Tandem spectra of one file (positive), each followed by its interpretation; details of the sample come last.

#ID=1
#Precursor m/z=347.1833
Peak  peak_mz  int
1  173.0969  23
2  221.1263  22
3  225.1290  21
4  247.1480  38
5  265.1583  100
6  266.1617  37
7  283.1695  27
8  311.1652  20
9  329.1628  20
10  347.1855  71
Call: Best ion formula, uncertain: C20H27O5+. RT 239 s.

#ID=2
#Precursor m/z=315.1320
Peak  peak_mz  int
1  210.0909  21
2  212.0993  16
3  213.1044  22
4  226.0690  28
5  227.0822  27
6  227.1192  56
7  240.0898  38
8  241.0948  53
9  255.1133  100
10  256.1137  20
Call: Likely formula C17H18N2O4 ([M+H]+, ion C17H19N2O4+). This scan alone may not settle the call. Confidence 0.85. RT 249 s.
Peaks:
  210.0909 C14H12NO+ (loss of C3H7NO3)
  227.0822 C13H11N2O2+ (loss of C4H8O2)
  227.1192 C14H15N2O+ (loss of C3H4O3)
  241.0948 C14H13N2O2+ (loss of C3H6O2)
  255.1133 C15H15N2O2+ (loss of C2H4O2)

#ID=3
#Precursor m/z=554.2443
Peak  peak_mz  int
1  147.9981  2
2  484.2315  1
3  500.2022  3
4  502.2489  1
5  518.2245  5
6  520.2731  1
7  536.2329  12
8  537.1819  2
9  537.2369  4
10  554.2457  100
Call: Best ion formula, uncertain: C29H36N3O8+. This scan alone may not settle the call. Confidence 0.72. RT 259 s.
Peaks:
  484.2315 C27H34NO7+ (loss of C2H2N2O)
  500.2022 C25H30N3O8+ (loss of C4H6)
  518.2245 C29H32N3O6+ (loss of 2 H2O)
  536.2329 C29H34N3O7+ (loss of H2O)
  554.2457 C29H36N3O8+ (precursor)

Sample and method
Source given for the study: animalia
Instrument: maXis
Preparation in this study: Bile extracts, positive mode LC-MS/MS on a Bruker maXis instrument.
Material: bile
Method: positive mode LC-MS/MS, maXis
Study: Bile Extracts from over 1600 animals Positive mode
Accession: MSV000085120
